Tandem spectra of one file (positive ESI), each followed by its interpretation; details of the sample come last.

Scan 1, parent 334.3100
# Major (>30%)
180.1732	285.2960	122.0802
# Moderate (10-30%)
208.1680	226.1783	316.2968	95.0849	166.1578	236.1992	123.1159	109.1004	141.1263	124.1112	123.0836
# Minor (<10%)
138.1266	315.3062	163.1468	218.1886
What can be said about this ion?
Low-mass fragments fit 166.1578 C11H20N+, 163.1468 C12H19+, 141.1263 C9H17O+, 138.1266 C9H16N+, 124.1112 C8H14N+, 123.1159 C9H15+, 122.0802 C4H12NO3+, 109.1004 C8H13+, 95.0849 C7H11+. It comes off at 22.0 min.

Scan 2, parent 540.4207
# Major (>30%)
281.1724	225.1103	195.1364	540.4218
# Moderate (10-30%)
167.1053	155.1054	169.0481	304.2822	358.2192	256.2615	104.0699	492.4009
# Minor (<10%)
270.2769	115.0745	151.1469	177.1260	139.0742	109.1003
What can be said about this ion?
Ion formula probably C31H58NO6+. Confidence 0.88. It comes off at 22.1 min.
Peak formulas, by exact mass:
  104.0699 = C4H10NO2+
  109.1003 = C8H13+
  115.0745 = C6H11O2+
  139.0742 = C8H11O2+
  151.1469 = C11H19+
  155.1054 = C9H15O2+
  167.1053 = C10H15O2+
  169.0481 = C8H9O4+
  177.1260 = C12H17O+
  195.1364 = C12H19O2+
  225.1103 = C12H17O4+
  256.2615 = C16H34NO+
  270.2769 = C17H36NO+
  281.1724 = C16H25O4+
  304.2822 = C17H38NO3+
  358.2192 = C18H32NO6+
  492.4009 = C30H54NO4+ loss of CH4O2
  540.4218 = C31H58NO6+ (precursor)

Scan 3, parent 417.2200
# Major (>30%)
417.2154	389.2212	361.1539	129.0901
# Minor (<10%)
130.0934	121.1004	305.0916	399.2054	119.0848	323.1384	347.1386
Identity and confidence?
Low-mass fragments fit 129.0901 C7H13O2+, 121.1004 C9H13+, 119.0848 C9H11+. It comes off at 22.2 min.

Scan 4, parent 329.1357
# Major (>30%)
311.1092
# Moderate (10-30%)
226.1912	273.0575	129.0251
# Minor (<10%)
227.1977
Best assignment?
Ion formula probably C19H21O5+. A better scan would help confirm this. Much of the strong signal is not assigned to this ion. It comes off at 22.6 min.

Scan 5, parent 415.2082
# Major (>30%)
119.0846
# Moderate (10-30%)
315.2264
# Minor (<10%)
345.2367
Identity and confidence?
Ion formula probably C24H31O6+. Confidence 0.65. It comes off at 22.7 min.
Ranked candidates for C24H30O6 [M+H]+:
  CCc1ccc(C2OC3COC(c4ccc(CC)cc4)OC3C(C(O)CO)O2)cc1, p=0.17
  Dimethyldibenzylidene sorbitol, Cc1ccc(C2OC3COC(c4ccc(C)c(C)c4)OC3C(C(O)CO)O2)cc1C, p=0.08
  not listed, p=0.75
Peak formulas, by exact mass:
  119.0846 = C9H11+

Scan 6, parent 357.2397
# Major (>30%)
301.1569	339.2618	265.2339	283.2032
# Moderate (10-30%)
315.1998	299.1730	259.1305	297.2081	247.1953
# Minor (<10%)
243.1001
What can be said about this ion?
Composition C23H33O3+; not identified further. A better scan would help confirm this. Much of the strong signal is not assigned to this ion. It comes off at 22.7 min.

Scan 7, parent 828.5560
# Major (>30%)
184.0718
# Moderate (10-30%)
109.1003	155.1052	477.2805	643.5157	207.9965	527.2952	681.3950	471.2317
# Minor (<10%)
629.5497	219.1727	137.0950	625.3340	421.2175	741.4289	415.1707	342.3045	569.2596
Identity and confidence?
Low-mass fragments fit 137.0950 C9H13O+, 109.1003 C8H13+. It comes off at 22.7 min.

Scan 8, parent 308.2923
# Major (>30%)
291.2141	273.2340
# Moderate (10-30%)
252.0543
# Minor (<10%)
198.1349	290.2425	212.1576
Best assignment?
Ion formula probably C20H38NO+. A better scan would help confirm this. Much of the strong signal is not assigned to this ion. It comes off at 23.0 min.

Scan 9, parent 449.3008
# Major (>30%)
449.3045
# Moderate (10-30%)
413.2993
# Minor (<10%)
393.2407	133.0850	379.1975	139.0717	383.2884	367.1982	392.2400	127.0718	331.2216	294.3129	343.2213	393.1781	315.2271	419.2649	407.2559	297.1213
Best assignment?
Losses from the precursor: C3H6 to 407.2559. Low-mass fragments fit 133.0850 C6H13O3+. It comes off at 23.1 min.

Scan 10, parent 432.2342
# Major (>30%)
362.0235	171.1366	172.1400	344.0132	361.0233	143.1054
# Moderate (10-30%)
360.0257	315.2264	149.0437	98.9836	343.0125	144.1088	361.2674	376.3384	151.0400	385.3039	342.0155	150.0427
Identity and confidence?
Low-mass fragments fit 171.1366 C10H19O2+, 143.1054 C8H15O2+. It comes off at 23.1 min.

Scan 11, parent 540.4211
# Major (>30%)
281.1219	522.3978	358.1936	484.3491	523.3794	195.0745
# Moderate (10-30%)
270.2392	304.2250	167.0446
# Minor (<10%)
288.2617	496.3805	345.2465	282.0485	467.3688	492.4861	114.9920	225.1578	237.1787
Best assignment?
Ion formula probably C31H58NO6+. A better scan would help confirm this. It comes off at 23.3 min.

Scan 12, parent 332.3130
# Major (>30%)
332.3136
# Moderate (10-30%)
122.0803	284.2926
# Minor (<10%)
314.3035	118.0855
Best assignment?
Ion formula probably C19H42NO3+. Confidence 0.62. It comes off at 23.3 min.
Peak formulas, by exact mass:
  118.0855 = C5H12NO2+
  122.0803 = C4H12NO3+
  284.2926 = C18H38NO+ loss of CH4O2
  314.3035 = C19H40NO2+ loss of H2O
  332.3136 = C19H42NO3+ (precursor)

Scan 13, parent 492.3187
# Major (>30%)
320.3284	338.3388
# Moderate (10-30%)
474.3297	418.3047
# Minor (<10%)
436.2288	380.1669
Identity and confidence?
Tentative formulas, best first: C28H47NO4P+ 0.09. It comes off at 23.7 min.

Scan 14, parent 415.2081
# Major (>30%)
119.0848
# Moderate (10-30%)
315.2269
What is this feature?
Ion formula probably C24H31O6+. Confidence 0.80. It comes off at 23.8 min.
Ranked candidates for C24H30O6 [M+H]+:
  CCc1ccc(C2OC3COC(c4ccc(CC)cc4)OC3C(C(O)CO)O2)cc1, p=0.17
  Dimethyldibenzylidene sorbitol, Cc1ccc(C2OC3COC(c4ccc(C)c(C)c4)OC3C(C(O)CO)O2)cc1C, p=0.09
  not listed, p=0.74
Peak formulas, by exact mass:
  119.0848 = C9H11+

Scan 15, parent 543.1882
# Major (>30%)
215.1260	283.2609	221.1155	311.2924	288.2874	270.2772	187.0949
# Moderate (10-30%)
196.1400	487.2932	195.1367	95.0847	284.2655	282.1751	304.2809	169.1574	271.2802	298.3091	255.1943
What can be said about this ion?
Low-mass fragments fit 169.1574 C11H21O+, 95.0847 C7H11+. It comes off at 23.9 min.

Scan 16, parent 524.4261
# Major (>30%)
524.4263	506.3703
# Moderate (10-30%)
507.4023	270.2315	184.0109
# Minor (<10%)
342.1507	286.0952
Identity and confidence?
Ion formula probably C31H58NO5+. A better scan would help confirm this. It comes off at 24.0 min.

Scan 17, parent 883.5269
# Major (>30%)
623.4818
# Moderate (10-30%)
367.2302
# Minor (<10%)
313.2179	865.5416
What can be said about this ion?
Probably PI 38:6, C47H79O13P, as [M+H]+. A better scan would help confirm this. Confidence 0.90. It comes off at 24.1 min.
Peak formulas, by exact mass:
  367.2302 = C17H35O8+
  623.4818 = C37H67O7+

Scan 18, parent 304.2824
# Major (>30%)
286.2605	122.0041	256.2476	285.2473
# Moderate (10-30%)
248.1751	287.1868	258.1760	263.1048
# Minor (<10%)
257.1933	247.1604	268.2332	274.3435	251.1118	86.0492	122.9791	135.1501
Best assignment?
Composition C17H38NO3+; not identified further. A better scan would help confirm this. Much of the strong signal is not assigned to this ion. It comes off at 24.1 min.

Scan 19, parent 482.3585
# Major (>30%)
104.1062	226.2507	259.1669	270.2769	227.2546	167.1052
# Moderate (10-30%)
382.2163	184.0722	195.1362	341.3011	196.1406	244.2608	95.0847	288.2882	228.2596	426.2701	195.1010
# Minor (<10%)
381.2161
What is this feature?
Tentative formulas, best first: C31H48NO3+ 0.73. Assuming C31H48NO3+: peaks explained: 341.3011 C21H41O3+, 288.2882 C17H38NO2+, 270.2769 C17H36NO+, 259.1669 C17H23O2+, 244.2608 C15H34NO+, 226.2507 C15H32N+, 195.1362 C12H19O2+, 195.1010 C11H15O3+, 167.1052 C10H15O2+, 104.1062 C5H14NO+, 95.0847 C7H11+. It comes off at 24.2 min.

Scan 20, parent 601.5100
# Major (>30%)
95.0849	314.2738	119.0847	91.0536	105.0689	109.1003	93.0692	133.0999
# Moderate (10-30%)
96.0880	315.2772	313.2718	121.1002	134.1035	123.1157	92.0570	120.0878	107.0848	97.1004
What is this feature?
Low-mass fragments fit 133.0999 C10H13+, 123.1157 C9H15+, 121.1002 C9H13+, 119.0847 C9H11+, 109.1003 C8H13+, 107.0848 C8H11+, 105.0689 C8H9+, 97.1004 C7H13+, 95.0849 C7H11+, 93.0692 C7H9+, 91.0536 C7H7+. It comes off at 24.5 min.

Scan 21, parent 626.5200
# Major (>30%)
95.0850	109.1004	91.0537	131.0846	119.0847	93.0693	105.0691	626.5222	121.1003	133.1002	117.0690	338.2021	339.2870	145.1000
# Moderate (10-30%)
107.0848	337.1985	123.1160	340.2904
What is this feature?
Low-mass fragments fit 145.1000 C11H13+, 133.1002 C10H13+, 131.0846 C10H11+, 123.1160 C9H15+, 121.1003 C9H13+, 119.0847 C9H11+, 117.0690 C9H9+, 109.1004 C8H13+, 107.0848 C8H11+, 105.0691 C8H9+, 95.0850 C7H11+, 93.0693 C7H9+, 91.0537 C7H7+. It comes off at 24.6 min.

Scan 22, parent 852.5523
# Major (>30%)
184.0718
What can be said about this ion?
Ion formula probably C43H83NO13P+. Another ion of the same compound would help confirm this. Confidence 0.65. It comes off at 24.7 min.
Peak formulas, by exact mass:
  184.0718 = C5H15NO4P+

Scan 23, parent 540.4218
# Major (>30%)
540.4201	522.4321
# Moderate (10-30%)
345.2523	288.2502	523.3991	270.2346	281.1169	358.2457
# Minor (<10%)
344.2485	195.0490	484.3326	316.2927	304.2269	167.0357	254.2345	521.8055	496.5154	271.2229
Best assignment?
Ion formula probably C31H58NO6+. A better scan would help confirm this. It comes off at 24.9 min.

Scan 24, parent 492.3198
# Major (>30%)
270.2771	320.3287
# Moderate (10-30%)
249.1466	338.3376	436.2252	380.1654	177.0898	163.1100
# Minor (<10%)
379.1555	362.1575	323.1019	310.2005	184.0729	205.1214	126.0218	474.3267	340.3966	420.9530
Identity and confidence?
Ion formula probably C28H47NO4P+. Another ion of the same compound would help confirm this. Confidence 0.82. It comes off at 25.0 min.
Peak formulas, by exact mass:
  163.1100 = C11H15O+
  184.0729 = C5H15NO4P+
  270.2771 = C17H36NO+
  320.3287 = C22H42N+

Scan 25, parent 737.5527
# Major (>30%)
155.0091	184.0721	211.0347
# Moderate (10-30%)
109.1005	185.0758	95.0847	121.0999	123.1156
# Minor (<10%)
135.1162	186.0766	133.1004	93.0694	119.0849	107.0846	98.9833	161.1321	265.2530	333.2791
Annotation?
A weak lead: PE-Cer 40:5;O2, C42H77N2O6P, [M+H]+. Confidence 0.51. It comes off at 25.1 min.
Peak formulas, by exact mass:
  93.0694 = C7H9+
  95.0847 = C7H11+
  98.9833 = H4O4P+
  107.0846 = C8H11+
  109.1005 = C8H13+
  119.0849 = C9H11+
  121.0999 = C9H13+
  123.1156 = C9H15+
  133.1004 = C10H13+
  135.1162 = C10H15+
  155.0091 = C3H8O5P+
  161.1321 = C12H17+
  184.0721 = C5H15NO4P+
  211.0347 = C6H12O6P+

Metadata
Organism: Homo sapiens
Mass spectrometer: LTQ Orbitrap Velos
Preparation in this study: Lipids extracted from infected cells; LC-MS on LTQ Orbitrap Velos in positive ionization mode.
Sample: treatment: mock infection; material: cells; strain: 2B4; dose: MOI 5; method: lipidomics, positive ionization, LTQ Orbitrap Velos; time: 12 h post-infection
Study: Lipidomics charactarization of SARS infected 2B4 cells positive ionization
Tags: proteomics
